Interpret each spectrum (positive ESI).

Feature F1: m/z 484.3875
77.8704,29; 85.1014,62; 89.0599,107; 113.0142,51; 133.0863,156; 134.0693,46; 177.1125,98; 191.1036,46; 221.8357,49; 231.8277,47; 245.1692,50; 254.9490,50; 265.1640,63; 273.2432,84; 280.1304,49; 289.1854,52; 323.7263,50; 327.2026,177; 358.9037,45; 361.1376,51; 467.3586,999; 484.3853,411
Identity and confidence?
Low-mass fragments fit 133.0863 C6H13O3+, 89.0599 C4H9O2+, 85.1014 C6H13+. No formula scored well. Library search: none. Energy setting: 20.

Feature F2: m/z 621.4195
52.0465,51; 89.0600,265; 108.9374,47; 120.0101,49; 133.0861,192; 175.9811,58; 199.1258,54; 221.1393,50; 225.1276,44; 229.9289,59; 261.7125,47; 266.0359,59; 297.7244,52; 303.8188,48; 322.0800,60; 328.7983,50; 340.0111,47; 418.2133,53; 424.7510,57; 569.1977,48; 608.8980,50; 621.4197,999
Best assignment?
Low-mass fragments fit 133.0861 C6H13O3+, 89.0600 C4H9O2+. No formula scored well. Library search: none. Energy setting: 20.

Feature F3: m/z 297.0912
84.0446,101 [C4H6NO+]; 88.0395,119 [C3H6NO2+]; 95.0857,88 [C7H11+]; 130.0504,791 [C5H8NO3+]; 132.0119,484 [C4H6NO2S+]; 133.0649,74 [C9H9O+]; 134.0604,147 [C8H8NO+]; 162.0223,180 [C5H8NO3S+]; 166.0326,65 [C8H8NOS+]; 168.0482,999 [C8H10NOS+]; 178.2274,95; 204.9334,82; 209.1329,67; 211.0649,69; 212.0244,86; 214.9183,255; 232.9285,429; 245.8890,75; 246.8869,204; 250.9392,110; 251.1797,149; 274.8821,78
Annotation?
Tentative composition C13H17N2O4S+. Energy setting: 25.

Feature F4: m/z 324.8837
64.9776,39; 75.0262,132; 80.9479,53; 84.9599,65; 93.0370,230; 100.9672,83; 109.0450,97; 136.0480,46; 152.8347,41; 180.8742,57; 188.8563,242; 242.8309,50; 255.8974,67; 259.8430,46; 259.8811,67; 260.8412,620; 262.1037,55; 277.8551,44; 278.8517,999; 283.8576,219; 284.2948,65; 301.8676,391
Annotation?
Reads as inorganic or metal-containing ion. Energy setting: 25.

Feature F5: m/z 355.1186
91.0575,25; 97.9919,28; 116.0020,57; 134.0130,46; 178.2276,80; 193.0575,25; 224.0963,53; 242.1074,35; 265.1230,999 [C18H17O2+]; 266.1070,103; 272.8796,34; 281.1176,34; 283.1336,859 [C18H19O3+]; 284.1177,48; 290.8907,66; 301.1447,70; 306.1494,41; 308.9008,322; 309.9021,26; 313.1352,31; 327.1230,28; 331.9178,36
What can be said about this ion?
Tentative composition C20H19O6+. Energy setting: 25.

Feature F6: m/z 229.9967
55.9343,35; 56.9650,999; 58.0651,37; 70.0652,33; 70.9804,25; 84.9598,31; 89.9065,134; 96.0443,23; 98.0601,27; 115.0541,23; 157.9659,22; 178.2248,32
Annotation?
Reads as inorganic or metal-containing ion. Energy setting: 80.

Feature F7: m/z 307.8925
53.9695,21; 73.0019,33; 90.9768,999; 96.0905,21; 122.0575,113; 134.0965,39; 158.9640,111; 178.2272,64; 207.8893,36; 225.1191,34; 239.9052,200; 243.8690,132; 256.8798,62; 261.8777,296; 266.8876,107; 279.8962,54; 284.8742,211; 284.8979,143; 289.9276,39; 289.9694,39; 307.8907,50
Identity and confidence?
Reads as inorganic or metal-containing ion. Energy setting: 20.

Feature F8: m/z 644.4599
57.0336,107 [C3H5O+]; 59.0494,479 [C3H7O+]; 80.9481,51; 87.0444,999 [C4H7O2+]; 89.0738,50; 113.9270,48; 115.0757,47 [C6H11O2+]; 117.0913,154 [C6H13O2+]; 132.8441,41; 140.9998,45; 175.1327,52 [C9H19O3+]; 178.2253,85; 235.9354,46; 249.9467,48; 253.0751,52; 257.1869,44; 319.2149,48; 330.7881,47; 358.1927,45; 438.2661,47; 496.9948,49; 548.6981,46
Best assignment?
Likely formula C31H62O12 ([M+NH4]+, ion C31H66NO12+). Energy setting: 30.

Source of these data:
Organism listed for the study: Homo sapiens
Title: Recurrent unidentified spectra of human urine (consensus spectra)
